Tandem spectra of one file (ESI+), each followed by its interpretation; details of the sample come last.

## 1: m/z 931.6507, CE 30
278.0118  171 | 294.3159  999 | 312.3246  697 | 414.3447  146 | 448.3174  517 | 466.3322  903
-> Tentative composition C46H97N2O12P2+. Confidence 0.55. tR 4.5 min.
Annotated peaks: 278.0118 C12H10NO3P2+; 294.3159 C20H40N+; 448.3174 C23H47NO5P+

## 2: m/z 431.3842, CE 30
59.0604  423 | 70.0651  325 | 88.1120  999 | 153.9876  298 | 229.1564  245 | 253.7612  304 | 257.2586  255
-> Ranked ion formulas (unconfirmed): C24H51N2O4+ 0.55. Assuming C24H51N2O4+: fragments: 257.2586 C15H33N2O+, 88.1120 C5H14N+, 70.0651 C4H8N+, 59.0604 C2H7N2+. tR 4.5 min.

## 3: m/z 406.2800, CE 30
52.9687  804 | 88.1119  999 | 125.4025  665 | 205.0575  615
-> Tentative composition C20H40NO7+. This scan alone may not settle the call. Confidence 0.83. The spectrum may be mixed. tR 4.5 min.
Annotated peaks: 88.1119 C5H14N+

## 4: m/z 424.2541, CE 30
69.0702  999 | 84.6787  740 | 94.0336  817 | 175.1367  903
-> Tentative composition C19H38NO9+. This ion alone may not settle the call. The spectrum may be mixed. tR 4.5 min.

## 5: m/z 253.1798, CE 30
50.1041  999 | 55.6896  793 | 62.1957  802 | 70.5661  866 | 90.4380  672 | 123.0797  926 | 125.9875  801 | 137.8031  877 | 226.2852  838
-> Tentative composition C15H25O3+. Much of the strong signal is not assigned to this ion. The spectrum may be mixed. tR 4.5 min.

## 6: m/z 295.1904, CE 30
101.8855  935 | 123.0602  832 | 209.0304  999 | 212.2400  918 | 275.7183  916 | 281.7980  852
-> The ion is C17H27O4+. This scan alone may not settle the call. The spectrum may be mixed. tR 4.5 min.

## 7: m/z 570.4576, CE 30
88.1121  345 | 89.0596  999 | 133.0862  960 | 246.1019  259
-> Tentative composition C29H64NO9+. Confidence 0.62. tR 4.5 min.
Annotated peaks: 89.0596 C4H9O2+; 133.0862 C6H13O3+

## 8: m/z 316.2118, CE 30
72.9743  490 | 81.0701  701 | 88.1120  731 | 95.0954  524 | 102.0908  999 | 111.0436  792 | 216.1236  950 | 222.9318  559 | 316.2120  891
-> Tentative composition C16H30NO5+. Confidence 0.87. tR 4.5 min.
Annotated peaks: 81.0701 C6H9+; 88.1120 C5H14N+; 102.0908 C5H12NO+; 111.0436 C6H7O2+; 216.1236 C10H18NO4+ (loss of C6H12O); 316.2120 precursor
Ranked candidates for C16H29NO5 [M+H]+: COC(=O)CCC(=O)OCCN1C(C)(C)CC(O)CC1(C)C: 39%; something else: 61%

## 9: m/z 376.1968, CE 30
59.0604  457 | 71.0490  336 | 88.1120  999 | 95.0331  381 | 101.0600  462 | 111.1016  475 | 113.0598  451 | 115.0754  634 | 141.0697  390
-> Tentative composition C17H30NO8+. The call may need more than this one scan. Confidence 0.71. The spectrum may be mixed. tR 4.5 min.
Annotated peaks: 71.0490 C4H7O+; 95.0331 C2H7O4+; 101.0600 C5H9O2+; 113.0598 C6H9O2+; 115.0754 C6H11O2+; 141.0697 C11H9+

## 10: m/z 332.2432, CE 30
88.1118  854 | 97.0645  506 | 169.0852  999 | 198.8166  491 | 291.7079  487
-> Tentative composition C17H34NO5+. Confidence 0.89. The spectrum may be mixed. tR 4.5 min.
Annotated peaks: 88.1118 C5H14N+; 97.0645 C6H9O+; 169.0852 C9H13O3+ (loss of C8H21NO2)

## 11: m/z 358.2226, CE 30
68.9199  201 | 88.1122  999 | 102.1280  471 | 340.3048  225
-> Tentative composition C18H32NO6+. This scan alone may not settle the call. Confidence 0.80. The spectrum may be mixed. tR 4.5 min.
Annotated peaks: 88.1122 C5H14N+; 102.1280 C6H16N+

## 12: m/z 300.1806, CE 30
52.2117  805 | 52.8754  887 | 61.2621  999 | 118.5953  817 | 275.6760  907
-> Tentative composition C15H26NO5+. This scan alone may not settle the call. Much of the strong signal is not assigned to this ion. tR 4.6 min.

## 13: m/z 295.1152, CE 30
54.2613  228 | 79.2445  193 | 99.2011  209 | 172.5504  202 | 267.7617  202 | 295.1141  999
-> The ion is C13H20NaO6+. This ion alone may not settle the call. The spectrum may be mixed. tR 4.6 min.

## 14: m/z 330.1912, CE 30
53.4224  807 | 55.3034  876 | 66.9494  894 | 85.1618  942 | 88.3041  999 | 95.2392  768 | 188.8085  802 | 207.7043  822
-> Tentative composition C16H28NO6+. This scan alone may not settle the call. Much of the strong signal is not assigned to this ion. The spectrum may be mixed. tR 4.6 min.

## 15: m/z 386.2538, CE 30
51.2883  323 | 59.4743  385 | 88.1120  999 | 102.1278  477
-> Tentative composition C20H36NO6+. This scan alone may not settle the call. Confidence 0.77. The spectrum may be mixed. tR 4.6 min.
Annotated peaks: 88.1120 C5H14N+; 102.1278 C6H16N+

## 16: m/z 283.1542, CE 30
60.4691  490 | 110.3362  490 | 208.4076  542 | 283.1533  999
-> Tentative composition C15H23O5+. This scan alone may not settle the call. Much of the strong signal is not assigned to this ion. The spectrum may be mixed. tR 4.6 min.

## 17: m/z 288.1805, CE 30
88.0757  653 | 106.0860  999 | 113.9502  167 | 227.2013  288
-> The ion is C14H26NO5+. This scan alone may not settle the call. Confidence 0.95. The spectrum may be mixed. tR 4.6 min.
Annotated peaks: 88.0757 C4H10NO+; 106.0860 C4H12NO2+ (loss of C10H14O3)
Ranked candidates for C14H25NO5 [M+H]+: O=C(O)CC1(CC(=O)N(CCO)CCO)CCCCC1: 28%; something else: 72%

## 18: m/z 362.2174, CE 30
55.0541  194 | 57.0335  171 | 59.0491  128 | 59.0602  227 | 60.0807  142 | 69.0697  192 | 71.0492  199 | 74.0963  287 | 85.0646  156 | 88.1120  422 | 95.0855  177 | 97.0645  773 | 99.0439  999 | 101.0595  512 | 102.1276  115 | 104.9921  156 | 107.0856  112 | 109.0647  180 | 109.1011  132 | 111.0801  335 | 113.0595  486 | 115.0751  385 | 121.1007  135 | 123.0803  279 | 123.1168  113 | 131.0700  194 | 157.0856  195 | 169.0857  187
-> Tentative composition C17H32NO7+. Confidence 0.54. tR 4.6 min.
Annotated peaks: 55.0541 C4H7+; 57.0335 C3H5O+; 59.0491 C3H7O+; 60.0807 C3H10N+; 69.0697 C5H9+; 71.0492 C4H7O+; 74.0963 C4H12N+; 85.0646 C5H9O+; 88.1120 C5H14N+; 95.0855 C7H11+; 97.0645 C6H9O+; 99.0439 C5H7O2+; 101.0595 C5H9O2+; 102.1276 C6H16N+; 107.0856 C8H11+; 109.0647 C7H9O+; 109.1011 C8H13+; 111.0801 C7H11O+; 113.0595 C6H9O2+; 115.0751 C6H11O2+; 121.1007 C9H13+; 123.0803 C8H11O+; 123.1168 C9H15+; 131.0700 C6H11O3+; 157.0856 C8H13O3+; 169.0857 C9H13O3+ (loss of C8H19NO4)
Ranked candidates for C17H28O7 [M+NH4]+: Monic acid A, CC(=CC(=O)O)CC1OCC(CC2OC2C(C)C(C)O)C(O)C1O: 13%; something else: 87%

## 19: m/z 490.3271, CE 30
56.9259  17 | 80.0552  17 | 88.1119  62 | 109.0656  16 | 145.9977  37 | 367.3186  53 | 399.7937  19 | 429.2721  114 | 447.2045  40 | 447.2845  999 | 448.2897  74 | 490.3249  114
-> Probably LPE O-18:0, C23H50NO6P, as [M+Na]+. Confidence 0.82. tR 4.6 min.
Annotated peaks: 88.1119 C5H14N+; 367.3186 C21H44NaO3+ (loss of C2H6NO3P); 429.2721 C21H43NaO5P+ (loss of C2H7NO); 447.2845 C21H45NaO6P+ (loss of C2H5N); 490.3249 precursor

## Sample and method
Sample origin: Caenorhabditis elegans
MS platform: Thermo Orbitrap ID-X Tribrid
Study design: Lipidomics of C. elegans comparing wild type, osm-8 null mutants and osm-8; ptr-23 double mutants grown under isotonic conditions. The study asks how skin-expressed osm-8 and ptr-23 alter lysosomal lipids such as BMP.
Medium: NGM plates with OP50, 51 mM NaCl
Material: whole worms (day 1 adults)
Genotype: wild type
Time: day 1 adult
Method: positive mode lipidomics, C18
Dataset: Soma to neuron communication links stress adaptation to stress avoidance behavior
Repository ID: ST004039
